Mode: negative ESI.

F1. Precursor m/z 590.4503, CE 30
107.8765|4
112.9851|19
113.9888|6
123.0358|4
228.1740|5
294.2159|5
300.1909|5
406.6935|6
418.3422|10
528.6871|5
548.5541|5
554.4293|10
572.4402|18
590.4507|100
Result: Precursor loses H2O to 572.4402, 2 H2O to 554.4293. Observed at 406 s.

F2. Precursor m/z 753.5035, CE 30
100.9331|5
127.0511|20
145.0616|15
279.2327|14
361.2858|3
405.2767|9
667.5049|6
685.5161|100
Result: Ion C42H70N2NaO8-, likely [M-H+HCOONa]- of C41H70N2O6; structure open. Class: Carboxylic acids and derivatives. Another ion of the same compound would help confirm this. Confidence 0.88. Observed at 543 s.
Fragment ions: 279.2327 C18H31O2-; 145.0616 C5H9N2O3-; 127.0511 C5H7N2O2-

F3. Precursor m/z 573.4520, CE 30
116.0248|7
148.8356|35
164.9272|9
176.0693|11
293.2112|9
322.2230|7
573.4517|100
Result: Best ion formula, uncertain: C36H61O5-. A better scan would help confirm this. Observed at 460 s.

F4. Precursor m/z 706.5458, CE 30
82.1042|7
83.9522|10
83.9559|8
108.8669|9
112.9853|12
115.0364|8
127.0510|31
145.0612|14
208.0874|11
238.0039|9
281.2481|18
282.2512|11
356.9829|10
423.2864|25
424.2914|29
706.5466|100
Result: No annotation. Observed at 547 s.

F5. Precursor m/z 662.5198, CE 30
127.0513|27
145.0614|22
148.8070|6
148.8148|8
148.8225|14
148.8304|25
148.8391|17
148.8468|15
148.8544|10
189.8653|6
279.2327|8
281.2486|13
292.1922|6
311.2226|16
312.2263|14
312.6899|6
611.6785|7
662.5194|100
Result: Best ion formula, uncertain: C39H69N2O6-. The selected precursor is its M+1 isotope peak. Observed at 564 s.

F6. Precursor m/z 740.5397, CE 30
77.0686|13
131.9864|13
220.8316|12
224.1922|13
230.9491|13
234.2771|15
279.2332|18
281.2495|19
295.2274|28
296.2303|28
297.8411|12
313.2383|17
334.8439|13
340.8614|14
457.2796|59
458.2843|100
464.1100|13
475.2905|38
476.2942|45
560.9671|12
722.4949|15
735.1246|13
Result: Composition C42H75O10-; not identified further. The selected precursor is its M+1 isotope peak. Observed at 511 s.

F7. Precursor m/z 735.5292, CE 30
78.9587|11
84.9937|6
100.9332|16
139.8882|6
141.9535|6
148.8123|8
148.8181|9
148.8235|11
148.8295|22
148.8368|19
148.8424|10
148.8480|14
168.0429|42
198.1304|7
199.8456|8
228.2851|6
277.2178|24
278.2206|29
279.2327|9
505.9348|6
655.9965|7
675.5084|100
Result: Ion C38H76N2O9P-, likely [M+HCOO]- of C37H75N2O7P; structure open. Confidence 0.82. Observed at 573 s.
Fragment ions: 675.5084 C36H72N2O7P- (loss of C2H4O2); 279.2327 C18H31O2-; 277.2178 C18H29O2-; 168.0429 C4H11NO4P-; 84.9937 C3HO3-; 78.9587 O3P-

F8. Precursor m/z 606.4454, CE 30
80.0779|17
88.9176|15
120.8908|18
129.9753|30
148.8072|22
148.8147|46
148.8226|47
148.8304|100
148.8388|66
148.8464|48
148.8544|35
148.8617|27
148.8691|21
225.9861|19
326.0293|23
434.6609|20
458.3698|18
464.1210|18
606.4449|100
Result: Best ion formula, uncertain: C36H61O7-. The selected precursor is its M+1 isotope peak. Observed at 330 s.

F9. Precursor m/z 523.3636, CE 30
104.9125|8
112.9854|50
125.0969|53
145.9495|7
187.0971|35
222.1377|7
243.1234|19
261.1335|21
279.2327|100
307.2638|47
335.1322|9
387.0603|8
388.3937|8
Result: Best ion formula, uncertain: C30H51O7-. Observed at 351 s.
Fragment ions: 307.2638 C20H35O2-; 279.2327 C18H31O2-; 261.1335 C12H21O6-; 243.1234 C12H19O5-; 187.0971 C9H15O4-; 125.0969 C8H13O-

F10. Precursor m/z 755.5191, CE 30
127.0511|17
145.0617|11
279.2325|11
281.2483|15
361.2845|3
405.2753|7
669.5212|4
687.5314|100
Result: Ion C42H72N2NaO8-, likely [M-H+HCOONa]- of C41H72N2O6; structure open. Another ion of the same compound would help confirm this. Confidence 0.82. Observed at 586 s.
Fragment ions: 281.2483 C18H33O2-; 279.2325 C18H31O2-; 145.0617 C5H9N2O3-; 127.0511 C5H7N2O2-

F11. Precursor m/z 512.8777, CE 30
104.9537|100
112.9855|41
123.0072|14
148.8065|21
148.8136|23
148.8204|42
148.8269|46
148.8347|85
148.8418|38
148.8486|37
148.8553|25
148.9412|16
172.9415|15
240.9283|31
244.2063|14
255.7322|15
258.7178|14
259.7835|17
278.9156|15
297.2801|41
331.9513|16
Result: Reads as inorganic or metal-containing ion. Confidence 0.80. The spectrum may be mixed. Observed at 427 s.

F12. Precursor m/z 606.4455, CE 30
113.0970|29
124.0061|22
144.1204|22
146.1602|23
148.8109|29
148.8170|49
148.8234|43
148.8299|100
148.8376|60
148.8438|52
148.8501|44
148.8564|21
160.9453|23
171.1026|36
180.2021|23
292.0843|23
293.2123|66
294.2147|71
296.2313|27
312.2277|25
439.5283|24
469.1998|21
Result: Unassigned. Observed at 437 s.

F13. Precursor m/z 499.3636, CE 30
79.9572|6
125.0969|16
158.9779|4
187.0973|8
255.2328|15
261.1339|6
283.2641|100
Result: Best ion formula, uncertain: C28H51O7-. The spectrum may be mixed. Observed at 405 s.
Fragment ions: 283.2641 C18H35O2-; 261.1339 C12H21O6-; 255.2328 C16H31O2-; 187.0973 C9H15O4-; 125.0969 C8H13O-

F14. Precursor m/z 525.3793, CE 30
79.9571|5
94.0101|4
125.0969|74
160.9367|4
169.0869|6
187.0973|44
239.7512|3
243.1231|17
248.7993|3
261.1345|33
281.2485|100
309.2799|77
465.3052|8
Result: Best ion formula, uncertain: C30H53O7-. The spectrum may be mixed. Observed at 412 s.
Fragment ions: 309.2799 C20H37O2-; 281.2485 C18H33O2-; 261.1345 C12H21O6-; 243.1231 C12H19O5-; 187.0973 C9H15O4-; 169.0869 C9H13O3-; 125.0969 C8H13O-

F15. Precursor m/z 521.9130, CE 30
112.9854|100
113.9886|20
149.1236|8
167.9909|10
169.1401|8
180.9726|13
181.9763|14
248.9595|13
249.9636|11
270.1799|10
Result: Reads as inorganic or metal-containing ion. Confidence 0.80. Observed at 448 s.

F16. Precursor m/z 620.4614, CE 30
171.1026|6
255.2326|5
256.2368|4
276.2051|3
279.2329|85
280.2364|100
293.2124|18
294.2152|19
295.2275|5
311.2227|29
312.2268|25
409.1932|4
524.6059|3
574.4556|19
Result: Precursor loses CH2O2 to 574.4556. Observed at 597 s.

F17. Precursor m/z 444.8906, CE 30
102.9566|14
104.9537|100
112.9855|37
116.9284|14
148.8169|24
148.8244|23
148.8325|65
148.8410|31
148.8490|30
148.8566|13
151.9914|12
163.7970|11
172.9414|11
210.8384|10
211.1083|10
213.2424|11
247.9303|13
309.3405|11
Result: Reads as inorganic or metal-containing ion. Confidence 0.80. Observed at 334 s.

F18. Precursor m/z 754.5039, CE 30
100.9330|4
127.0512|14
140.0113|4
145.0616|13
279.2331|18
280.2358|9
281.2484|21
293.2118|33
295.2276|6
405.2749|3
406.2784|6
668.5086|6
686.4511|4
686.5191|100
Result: Composition C41H73NO9P-; not identified further. Observed at 536 s.

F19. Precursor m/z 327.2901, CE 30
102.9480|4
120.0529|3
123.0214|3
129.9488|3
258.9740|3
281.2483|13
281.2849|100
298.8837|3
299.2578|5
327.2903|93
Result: Composition C20H39O3-; not identified further. A better scan would help confirm this. Confidence 0.98. Observed at 504 s.
Fragment ions: 327.2903 C20H39O3- precursor; 299.2578 C18H35O3- (loss of C2H4); 281.2849 C19H37O- (loss of CH2O2); 281.2483 C18H33O2- (loss of C2H6O)

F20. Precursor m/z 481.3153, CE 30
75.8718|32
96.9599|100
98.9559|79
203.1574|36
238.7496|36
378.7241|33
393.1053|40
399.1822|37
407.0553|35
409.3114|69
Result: Best ion formula, uncertain: C28H47O4S-. The selected precursor is its M+2 isotope peak. The spectrum may be mixed. Observed at 451 s.

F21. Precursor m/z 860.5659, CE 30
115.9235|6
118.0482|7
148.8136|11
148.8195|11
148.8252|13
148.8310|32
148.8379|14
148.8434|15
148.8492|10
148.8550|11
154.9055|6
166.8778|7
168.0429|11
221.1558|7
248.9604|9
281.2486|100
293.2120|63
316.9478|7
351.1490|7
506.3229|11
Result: Best ion formula, uncertain: C45H83NO12P-. Another ion of the same compound would help confirm this. Confidence 0.54. Observed at 522 s.
Fragment ions: 506.3229 C25H49NO7P-; 293.2120 C18H29O3-; 281.2486 C18H33O2-; 168.0429 C4H11NO4P-

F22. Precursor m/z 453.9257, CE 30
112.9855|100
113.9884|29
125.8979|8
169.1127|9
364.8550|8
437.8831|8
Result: Reads as inorganic or metal-containing ion. Confidence 0.65. Observed at 449 s.

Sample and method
Organism: Helicoverpa armigera
Instrument: Thermo Fusion Tribrid Orbitrap
Sample metadata: treatment: artificial diet (control); material: whole larvae; medium: artificial diet; time: early response (0.5-6 h); method: negative mode; chromatography: Reversed phase; ACQUITY UPLC HSS T3 (100 x 2.1mm,1.8um)
Title: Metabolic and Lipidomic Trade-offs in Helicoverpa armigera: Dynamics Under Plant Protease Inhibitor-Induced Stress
